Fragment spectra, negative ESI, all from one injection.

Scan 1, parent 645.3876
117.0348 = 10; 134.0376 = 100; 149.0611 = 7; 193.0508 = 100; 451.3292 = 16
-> Tentative formulas, best first: C34H53N4O8- (92% of fragment height). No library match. Energy setting: 27.5.

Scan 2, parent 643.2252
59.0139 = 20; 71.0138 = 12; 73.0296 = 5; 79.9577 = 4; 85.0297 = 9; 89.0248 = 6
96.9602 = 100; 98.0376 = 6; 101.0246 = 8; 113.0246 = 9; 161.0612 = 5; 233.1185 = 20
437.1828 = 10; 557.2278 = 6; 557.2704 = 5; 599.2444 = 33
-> Ion formula probably C29H39O16-. Energy setting: 27.5.

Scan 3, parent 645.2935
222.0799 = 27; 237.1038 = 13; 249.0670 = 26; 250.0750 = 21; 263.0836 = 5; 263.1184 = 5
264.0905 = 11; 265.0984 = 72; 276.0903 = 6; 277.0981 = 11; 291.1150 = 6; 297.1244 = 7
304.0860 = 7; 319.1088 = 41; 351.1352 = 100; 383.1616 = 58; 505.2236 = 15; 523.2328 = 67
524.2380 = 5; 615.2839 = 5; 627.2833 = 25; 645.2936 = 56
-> Neutral losses: H2O to 627.2833. Tentative formulas, best first: C35H41N4O8- (95% of fragment height). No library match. Energy setting: 27.5.

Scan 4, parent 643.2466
59.0138 = 100 [C2H3O2-]; 71.0138 = 10 [C3H3O2-]; 73.0295 = 5 [C3H5O2-]; 85.0296 = 8 [C4H5O2-]; 101.0244 = 10 [C4H5O3-]; 113.0247 = 5 [C5H5O3-]
122.0375 = 5; 128.0354 = 4; 161.0456 = 4 [C6H9O5-]; 233.1183 = 11 [C14H17O3-]; 235.1186 = 20 [C10H19O6-]; 277.1301 = 7 [C12H21O7-]
-> Ion formula probably C26H43O18-. Energy setting: 27.5.

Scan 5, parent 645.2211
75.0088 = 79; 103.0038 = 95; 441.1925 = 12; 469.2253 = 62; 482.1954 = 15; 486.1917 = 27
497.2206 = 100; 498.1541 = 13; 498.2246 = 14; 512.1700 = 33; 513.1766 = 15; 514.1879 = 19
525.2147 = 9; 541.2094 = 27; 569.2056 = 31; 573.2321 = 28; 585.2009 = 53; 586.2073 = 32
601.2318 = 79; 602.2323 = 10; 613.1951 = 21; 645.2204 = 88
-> Neutral losses: CH4O to 613.1951, CO2 to 601.2318, C2H4O2 to 585.2009. Low-mass fragments fit 103.0038 C3H3O4-, 75.0088 C2H3O3-. Formula: undetermined. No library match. Energy setting: 27.5.

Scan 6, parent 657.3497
59.0139 = 14 [C2H3O2-]; 71.0138 = 14 [C3H3O2-]; 83.0504 = 8 [C5H7O-]; 89.0247 = 5 [C3H5O3-]; 101.0244 = 6 [C4H5O3-]; 125.0974 = 5 [C8H13O-]
128.0355 = 12; 133.0145 = 5 [C4H5O5-]; 171.0781 = 10; 171.1029 = 19 [C9H15O3-]; 183.1392 = 5 [C11H19O2-]; 209.1186 = 43 [C12H17O3-]
211.1342 = 46 [C12H19O3-]; 227.1290 = 8 [C12H19O4-]; 233.1551 = 16 [C15H21O2-]; 249.1490 = 10 [C15H21O3-]; 253.0937 = 10 [C9H17O8-]; 403.2495 = 12 [C24H35O5-]
421.2603 = 16 [C24H37O6-]; 541.2595 = 5; 639.3362 = 11; 657.3498 = 100 [precursor]
-> Ion formula probably C33H53O13-. Energy setting: 27.5.

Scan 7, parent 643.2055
452.1120 = 2; 453.1202 = 2; 480.1820 = 1 [C30H26NO5-]; 481.1192 = 1 [C31H17N2O4-]; 496.1352 = 6 [C24H22N3O9-]; 497.1464 = 2
507.1677 = 2; 508.1752 = 5; 510.1565 = 5 [C30H24NO7-]; 511.1605 = 9; 512.1635 = 3; 513.1768 = 1
523.1975 = 3; 538.1505 = 2 [C31H24NO8-]; 544.1647 = 4; 553.1722 = 1 [C30H25N4O7- loss of C3H6O3]; 567.1909 = 2; 570.1738 = 2
571.1840 = 7 [C30H27N4O8- loss of C3H4O2]; 572.1870 = 1; 583.1860 = 2; 643.2051 = 100 [precursor]
-> Ion formula probably C33H31N4O10-. Energy setting: 27.5.

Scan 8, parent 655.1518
71.0139 = 14 [C3H3O2-]; 115.0038 = 8 [C4H3O4-]; 121.0297 = 27 [C7H5O2-]; 153.0558 = 24 [C8H9O3-]; 161.0242 = 5 [C9H5O3-]; 182.0217 = 4
197.0456 = 100 [C9H9O5-]; 313.0554 = 5
-> Likely formula C28H32O18 ([M-H]-, ion C28H31O18-). Class: Tannins. Energy setting: 27.5.

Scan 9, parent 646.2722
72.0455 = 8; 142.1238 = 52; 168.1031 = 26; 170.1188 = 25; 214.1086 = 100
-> Low-mass fragments fit 170.1188 C9H16NO2-, 142.1238 C8H16NO-, 72.0455 C3H6NO-. Formula: undetermined. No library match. Energy setting: 27.5.

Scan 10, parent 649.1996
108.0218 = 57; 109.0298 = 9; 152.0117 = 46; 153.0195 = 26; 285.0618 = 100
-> Tentative formulas, best first: C27H37O18- (94% of fragment height). If right, neutral C27H38O18, [M-H]-. Under C27H37O18-: assigned ions: 285.0618 C12H13O8-, 153.0195 C7H5O4-, 109.0298 C6H5O2-. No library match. Energy setting: 27.5.

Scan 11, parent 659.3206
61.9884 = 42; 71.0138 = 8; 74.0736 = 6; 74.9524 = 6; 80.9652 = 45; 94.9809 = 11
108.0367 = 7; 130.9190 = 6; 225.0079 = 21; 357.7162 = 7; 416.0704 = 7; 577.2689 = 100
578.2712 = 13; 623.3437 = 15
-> Neutral losses: HCl to 623.3437. Low-mass fragments fit 71.0138 C3H3O2-. Formula: undetermined. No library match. Energy setting: 27.5.

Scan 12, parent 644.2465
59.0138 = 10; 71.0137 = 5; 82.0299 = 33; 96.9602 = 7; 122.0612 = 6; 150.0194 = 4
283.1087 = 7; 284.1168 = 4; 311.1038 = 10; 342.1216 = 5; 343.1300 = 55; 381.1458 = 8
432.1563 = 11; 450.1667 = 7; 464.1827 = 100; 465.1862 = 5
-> Neutral losses: C6H12O6 to 464.1827. Low-mass fragments fit 122.0612 C7H8NO-, 82.0299 C4H4NO-, 71.0137 C3H3O2-, 59.0138 C2H3O2-. Tentative formulas, best first: C31H38N3O12- (93% of fragment height). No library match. Energy setting: 27.5.

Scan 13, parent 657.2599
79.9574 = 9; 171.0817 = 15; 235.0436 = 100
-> Tentative formulas, best first: C32H41N4O9S- (100% of fragment height). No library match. Energy setting: 27.5.

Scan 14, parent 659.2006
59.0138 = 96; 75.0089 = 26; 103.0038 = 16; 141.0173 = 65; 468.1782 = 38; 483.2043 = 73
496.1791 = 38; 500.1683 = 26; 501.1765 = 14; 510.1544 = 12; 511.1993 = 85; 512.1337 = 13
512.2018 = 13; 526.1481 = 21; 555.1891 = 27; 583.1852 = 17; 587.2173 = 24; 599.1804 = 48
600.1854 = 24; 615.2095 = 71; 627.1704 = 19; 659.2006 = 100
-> Neutral losses: C2H4O2 to 599.1804. Low-mass fragments fit 103.0038 C3H3O4-, 75.0089 C2H3O3-, 59.0138 C2H3O2-. Formula: undetermined. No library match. Energy setting: 27.5.

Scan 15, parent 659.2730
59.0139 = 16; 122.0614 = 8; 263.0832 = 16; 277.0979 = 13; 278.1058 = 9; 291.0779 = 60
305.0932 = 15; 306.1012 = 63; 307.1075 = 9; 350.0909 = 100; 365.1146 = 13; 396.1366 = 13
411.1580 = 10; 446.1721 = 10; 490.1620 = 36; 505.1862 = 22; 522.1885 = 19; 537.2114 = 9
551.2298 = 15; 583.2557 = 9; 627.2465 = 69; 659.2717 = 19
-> Neutral losses: CH4O to 627.2465. Low-mass fragments fit 122.0614 C7H8NO-, 59.0139 C2H3O2-. Formula: undetermined. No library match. Energy setting: 27.5.

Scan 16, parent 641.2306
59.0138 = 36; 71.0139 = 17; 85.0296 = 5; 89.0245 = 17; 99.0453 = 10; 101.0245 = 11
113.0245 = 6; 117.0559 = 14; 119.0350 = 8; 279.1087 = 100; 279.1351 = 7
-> Low-mass fragments fit 119.0350 C4H7O4-, 117.0559 C5H9O3-, 113.0245 C5H5O3-, 101.0245 C4H5O3-, 99.0453 C5H7O2-, 89.0245 C3H5O3-, 71.0139 C3H3O2-, 59.0138 C2H3O2-. Tentative formulas, best first: C27H37N4O14- (92% of fragment height). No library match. Energy setting: 27.5.

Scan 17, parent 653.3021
78.9591 = 100 [O3P-]; 149.0009 = 5 [C4H6O4P-]; 285.1267 = 5 [C14H22O4P-]; 447.1349 = 6 [C19H29O8P2-]; 653.3016 = 75 [precursor]
-> Ion formula probably C33H51O9P2-. Energy setting: 27.5.

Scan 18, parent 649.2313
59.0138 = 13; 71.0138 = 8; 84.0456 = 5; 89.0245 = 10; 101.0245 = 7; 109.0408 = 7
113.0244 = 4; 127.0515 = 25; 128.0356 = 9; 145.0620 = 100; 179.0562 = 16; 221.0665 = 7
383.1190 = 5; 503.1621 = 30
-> Low-mass fragments fit 145.0620 C5H9N2O3-, 128.0356 C5H6NO3-, 127.0515 C5H7N2O2-, 109.0408 C5H5N2O-, 101.0245 C4H5O3-, 89.0245 C3H5O3-, 71.0138 C3H3O2-, 59.0138 C2H3O2-. Formula: undetermined. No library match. Energy setting: 27.5.

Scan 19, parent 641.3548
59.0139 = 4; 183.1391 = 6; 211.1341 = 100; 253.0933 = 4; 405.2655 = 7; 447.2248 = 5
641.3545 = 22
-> Tentative formulas, best first: C34H49N4O8- (86% of fragment height). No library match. Energy setting: 27.5.

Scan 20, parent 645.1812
59.0138 = 10 [C2H3O2-]; 71.0138 = 18 [C3H3O2-]; 85.0296 = 16 [C4H5O2-]; 89.0245 = 8 [C3H5O3-]; 95.0141 = 7 [C5H3O2-]; 113.0246 = 39 [C5H5O3-]
135.0454 = 25 [C8H7O2-]; 461.1668 = 100 [C20H29O12-]; 462.1692 = 5; 591.1929 = 4 [C25H35O16- loss of H3ClO]
-> Ion formula probably C25H38ClO17-. Energy setting: 27.5.

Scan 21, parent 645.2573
59.0138 = 5 [C2H3O2-]; 122.0613 = 6 [C7H8NO-]; 136.0770 = 11 [C8H10NO-]; 214.1239 = 12 [C14H16NO-]; 229.0981 = 5 [C13H13N2O2-]; 241.0982 = 7 [C14H13N2O2-]
242.1063 = 18 [C14H14N2O2-•]; 257.1298 = 83 [C15H17N2O2-]; 301.1195 = 100 [C16H17N2O4-]; 343.1297 = 4 [C18H19N2O5-]
-> Likely formula C34H38N4O9 ([M-H]-, ion C34H37N4O9-). Energy setting: 27.5.

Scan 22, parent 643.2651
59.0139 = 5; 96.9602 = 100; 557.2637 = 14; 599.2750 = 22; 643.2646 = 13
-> Neutral losses: CO2 to 599.2750. Low-mass fragments fit 59.0139 C2H3O2-. Tentative formulas, best first: C27H47O15S- (96% of fragment height). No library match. Energy setting: 27.5.

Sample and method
Source given for the study: Leonurus japonicus
MS platform: Q Exactive
Data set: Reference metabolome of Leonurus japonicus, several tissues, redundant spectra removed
